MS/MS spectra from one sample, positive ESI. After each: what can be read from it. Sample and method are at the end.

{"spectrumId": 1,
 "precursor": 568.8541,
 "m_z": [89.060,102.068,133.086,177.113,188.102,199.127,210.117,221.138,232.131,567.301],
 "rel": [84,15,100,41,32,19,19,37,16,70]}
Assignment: Fragments with one fitting formula: 89.060 C4H9O2+. Formula: undetermined. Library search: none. Retention 211 s.

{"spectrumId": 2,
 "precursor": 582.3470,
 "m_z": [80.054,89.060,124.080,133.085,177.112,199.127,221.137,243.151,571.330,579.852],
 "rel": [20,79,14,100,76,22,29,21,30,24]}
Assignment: Fragments with one fitting formula: 89.060 C4H9O2+. Formula: undetermined. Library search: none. Retention 213 s.

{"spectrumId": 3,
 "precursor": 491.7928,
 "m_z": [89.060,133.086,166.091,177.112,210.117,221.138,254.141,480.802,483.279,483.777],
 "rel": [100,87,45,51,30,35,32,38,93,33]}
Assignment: Fragments with one fitting formula: 89.060 C4H9O2+. Formula: undetermined. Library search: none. Retention 203 s.

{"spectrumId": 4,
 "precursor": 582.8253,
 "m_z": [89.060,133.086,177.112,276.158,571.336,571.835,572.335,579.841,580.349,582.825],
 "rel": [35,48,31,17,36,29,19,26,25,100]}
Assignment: Fragments with one fitting formula: 89.060 C4H9O2+. Formula: undetermined. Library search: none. Retention 212 s.

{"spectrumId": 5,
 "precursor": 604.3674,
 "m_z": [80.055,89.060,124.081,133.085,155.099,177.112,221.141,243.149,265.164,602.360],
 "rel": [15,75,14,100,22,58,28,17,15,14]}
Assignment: Best ion formula, uncertain: C30H54NO11+. A better scan would help confirm this. Confidence 0.85. Retention 215 s.
Peaks: 89.060 = C4H9O2+; 221.141 = C13H19NO2+•; 265.164 = C12H25O6+

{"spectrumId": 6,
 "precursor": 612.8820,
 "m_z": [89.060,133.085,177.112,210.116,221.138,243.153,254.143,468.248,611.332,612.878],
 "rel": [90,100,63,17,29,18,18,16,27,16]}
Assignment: Fragments with one fitting formula: 89.060 C4H9O2+. Formula: undetermined. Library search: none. Retention 216 s.

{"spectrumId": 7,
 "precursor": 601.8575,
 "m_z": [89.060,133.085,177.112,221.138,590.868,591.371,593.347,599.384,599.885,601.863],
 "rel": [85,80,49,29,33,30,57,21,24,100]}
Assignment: Fragments with one fitting formula: 89.060 C4H9O2+. Formula: undetermined. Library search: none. Retention 214 s.

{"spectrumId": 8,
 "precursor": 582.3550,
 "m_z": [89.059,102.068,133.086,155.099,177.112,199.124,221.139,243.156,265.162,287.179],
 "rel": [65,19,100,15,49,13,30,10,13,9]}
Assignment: Fragments with one fitting formula: 89.059 C4H9O2+. Formula: undetermined. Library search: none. Retention 214 s.

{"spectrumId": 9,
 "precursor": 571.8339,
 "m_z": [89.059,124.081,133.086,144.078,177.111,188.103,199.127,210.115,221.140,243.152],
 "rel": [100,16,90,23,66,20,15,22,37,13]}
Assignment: Fragments with one fitting formula: 89.059 C4H9O2+. Formula: undetermined. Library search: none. Retention 211 s.

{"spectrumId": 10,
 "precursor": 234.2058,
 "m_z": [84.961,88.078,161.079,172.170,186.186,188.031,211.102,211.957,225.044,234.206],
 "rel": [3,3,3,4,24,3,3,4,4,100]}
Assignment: Best ion formula, uncertain: C12H28NO3+. Retention 207 s.

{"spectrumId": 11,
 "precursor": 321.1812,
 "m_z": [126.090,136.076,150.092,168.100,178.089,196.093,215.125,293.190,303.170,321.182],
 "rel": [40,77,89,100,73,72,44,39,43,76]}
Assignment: Best ion formula, uncertain: C17H25N2O4+. A better scan would help confirm this. Retention 208 s.

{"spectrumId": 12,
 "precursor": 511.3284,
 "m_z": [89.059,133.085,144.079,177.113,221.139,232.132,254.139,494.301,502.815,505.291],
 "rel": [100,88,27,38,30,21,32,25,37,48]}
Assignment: Best ion formula, uncertain: C28H47O8+. A better scan would help confirm this. Retention 204 s.

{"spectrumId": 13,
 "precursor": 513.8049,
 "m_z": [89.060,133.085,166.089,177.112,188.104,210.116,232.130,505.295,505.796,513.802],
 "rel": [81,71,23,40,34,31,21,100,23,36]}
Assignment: Fragments with one fitting formula: 89.060 C4H9O2+. Formula: undetermined. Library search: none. Retention 206 s.

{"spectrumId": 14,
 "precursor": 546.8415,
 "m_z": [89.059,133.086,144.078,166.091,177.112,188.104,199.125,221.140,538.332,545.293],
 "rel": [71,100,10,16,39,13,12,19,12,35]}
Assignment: Fragments with one fitting formula: 89.059 C4H9O2+. Formula: undetermined. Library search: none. Retention 209 s.

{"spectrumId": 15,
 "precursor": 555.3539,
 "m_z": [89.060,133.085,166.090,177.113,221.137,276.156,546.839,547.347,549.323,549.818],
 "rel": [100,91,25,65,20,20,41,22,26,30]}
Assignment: Best ion formula, uncertain: C30H51O9+. A better scan would help confirm this. Retention 210 s.

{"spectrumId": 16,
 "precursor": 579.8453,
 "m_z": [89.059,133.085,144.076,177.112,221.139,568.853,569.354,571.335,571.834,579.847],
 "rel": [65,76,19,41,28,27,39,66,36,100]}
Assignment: Fragments with one fitting formula: 144.076 C5H10N3O2+, 89.059 C4H9O2+. Formula: undetermined. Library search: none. Retention 211 s.

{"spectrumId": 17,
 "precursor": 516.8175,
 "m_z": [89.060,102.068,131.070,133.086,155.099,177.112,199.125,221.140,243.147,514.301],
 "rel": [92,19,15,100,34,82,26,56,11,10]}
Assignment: Fragments with one fitting formula: 131.070 C6H11O3+, 89.060 C4H9O2+. Formula: undetermined. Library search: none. Retention 208 s.

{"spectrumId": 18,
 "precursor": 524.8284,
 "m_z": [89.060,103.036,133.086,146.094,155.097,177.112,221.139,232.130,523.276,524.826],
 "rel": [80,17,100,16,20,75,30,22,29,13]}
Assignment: Fragments with one fitting formula: 89.060 C4H9O2+. Formula: undetermined. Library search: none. Retention 208 s.

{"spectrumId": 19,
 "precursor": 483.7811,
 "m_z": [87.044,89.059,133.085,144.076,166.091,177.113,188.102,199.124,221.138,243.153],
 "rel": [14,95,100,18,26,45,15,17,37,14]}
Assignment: Fragments with one fitting formula: 144.076 C5H10N3O2+, 89.059 C4H9O2+, 87.044 C4H7O2+. Formula: undetermined. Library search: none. Retention 203 s.

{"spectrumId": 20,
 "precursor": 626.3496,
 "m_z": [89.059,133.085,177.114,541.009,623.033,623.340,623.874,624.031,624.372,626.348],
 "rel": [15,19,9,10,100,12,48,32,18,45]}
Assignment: Best ion formula, uncertain: C30H53NNaO11+. This ion alone may not settle the call. Some main peaks are unassigned, so the spectrum may be mixed. Retention 216 s.

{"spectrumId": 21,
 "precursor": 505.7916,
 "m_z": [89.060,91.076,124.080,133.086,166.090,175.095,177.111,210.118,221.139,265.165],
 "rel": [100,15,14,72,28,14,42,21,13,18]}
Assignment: Fragments with one fitting formula: 91.076 C4H11O2+, 89.060 C4H9O2+. Formula: undetermined. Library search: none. Retention 206 s.

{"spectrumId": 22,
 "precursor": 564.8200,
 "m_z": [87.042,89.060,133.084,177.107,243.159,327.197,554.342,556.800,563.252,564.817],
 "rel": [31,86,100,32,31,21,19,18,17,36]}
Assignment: Fragments with one fitting formula: 89.060 C4H9O2+. Formula: undetermined. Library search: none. Retention 211 s.

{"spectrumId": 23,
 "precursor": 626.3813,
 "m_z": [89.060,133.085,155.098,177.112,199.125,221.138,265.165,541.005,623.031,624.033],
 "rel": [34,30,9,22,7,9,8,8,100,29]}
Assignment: Fragments with one fitting formula: 89.060 C4H9O2+. Formula: undetermined. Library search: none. Retention 217 s.

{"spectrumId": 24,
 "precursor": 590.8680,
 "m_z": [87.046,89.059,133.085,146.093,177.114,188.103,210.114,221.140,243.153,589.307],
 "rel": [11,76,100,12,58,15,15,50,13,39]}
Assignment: Fragments with one fitting formula: 89.059 C4H9O2+. Formula: undetermined. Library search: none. Retention 215 s.

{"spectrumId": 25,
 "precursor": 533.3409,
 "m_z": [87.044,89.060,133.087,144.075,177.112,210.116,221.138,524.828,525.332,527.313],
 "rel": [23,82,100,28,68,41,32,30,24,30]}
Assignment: Fragments with one fitting formula: 89.060 C4H9O2+, 87.044 C4H7O2+. Formula: undetermined. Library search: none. Retention 209 s.

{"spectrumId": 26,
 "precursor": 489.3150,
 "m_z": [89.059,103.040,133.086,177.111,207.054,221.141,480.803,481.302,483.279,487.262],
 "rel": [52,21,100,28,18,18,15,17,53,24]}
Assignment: Fragments with one fitting formula: 103.040 C4H7O3+, 89.059 C4H9O2+. Formula: undetermined. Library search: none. Retention 203 s.

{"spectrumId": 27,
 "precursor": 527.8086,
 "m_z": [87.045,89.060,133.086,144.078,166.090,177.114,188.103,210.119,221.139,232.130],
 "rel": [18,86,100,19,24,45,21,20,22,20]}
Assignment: Fragments with one fitting formula: 89.060 C4H9O2+, 87.045 C4H7O2+. Formula: undetermined. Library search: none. Retention 207 s.

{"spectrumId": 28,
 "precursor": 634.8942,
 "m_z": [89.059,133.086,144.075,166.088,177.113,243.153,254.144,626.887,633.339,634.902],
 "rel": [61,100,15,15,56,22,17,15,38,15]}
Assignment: Fragments with one fitting formula: 89.059 C4H9O2+. Formula: undetermined. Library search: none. Retention 217 s.

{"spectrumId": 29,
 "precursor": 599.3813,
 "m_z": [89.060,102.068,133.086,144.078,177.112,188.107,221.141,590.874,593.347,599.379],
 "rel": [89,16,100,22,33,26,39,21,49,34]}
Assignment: Fragments with one fitting formula: 89.060 C4H9O2+. Formula: undetermined. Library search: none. Retention 215 s.

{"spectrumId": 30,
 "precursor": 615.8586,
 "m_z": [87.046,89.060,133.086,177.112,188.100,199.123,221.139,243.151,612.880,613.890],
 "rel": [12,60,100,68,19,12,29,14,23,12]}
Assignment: Fragments with one fitting formula: 89.060 C4H9O2+. Formula: undetermined. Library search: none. Retention 216 s.

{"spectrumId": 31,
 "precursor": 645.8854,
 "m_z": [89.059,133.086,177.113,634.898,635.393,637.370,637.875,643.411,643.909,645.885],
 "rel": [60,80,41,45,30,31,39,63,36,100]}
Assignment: Fragments with one fitting formula: 89.059 C4H9O2+. Formula: undetermined. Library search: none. Retention 218 s.

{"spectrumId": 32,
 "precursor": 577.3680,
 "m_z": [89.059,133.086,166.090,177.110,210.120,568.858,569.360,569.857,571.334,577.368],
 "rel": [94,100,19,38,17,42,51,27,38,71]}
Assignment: Fragments with one fitting formula: 89.059 C4H9O2+. Formula: undetermined. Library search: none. Retention 211 s.

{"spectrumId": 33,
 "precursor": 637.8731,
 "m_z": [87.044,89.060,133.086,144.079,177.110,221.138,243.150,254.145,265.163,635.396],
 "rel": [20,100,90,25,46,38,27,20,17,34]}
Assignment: Fragments with one fitting formula: 89.060 C4H9O2+, 87.044 C4H7O2+. Formula: undetermined. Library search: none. Retention 217 s.

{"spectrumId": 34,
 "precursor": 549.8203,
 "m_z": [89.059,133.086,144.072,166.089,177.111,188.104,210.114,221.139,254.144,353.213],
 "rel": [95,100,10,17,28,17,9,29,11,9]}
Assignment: Fragments with one fitting formula: 89.059 C4H9O2+. Formula: undetermined. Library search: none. Retention 211 s.

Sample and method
Organism: Homo sapiens
MS platform: maXis impact HD
Study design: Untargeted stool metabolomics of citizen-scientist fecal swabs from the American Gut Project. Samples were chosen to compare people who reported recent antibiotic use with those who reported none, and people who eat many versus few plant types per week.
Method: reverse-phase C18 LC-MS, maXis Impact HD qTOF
Material: stool (fecal swab)
Extract: 90% ethanol-water
Study: American Gut Phase 1 - Metabolomics
Repository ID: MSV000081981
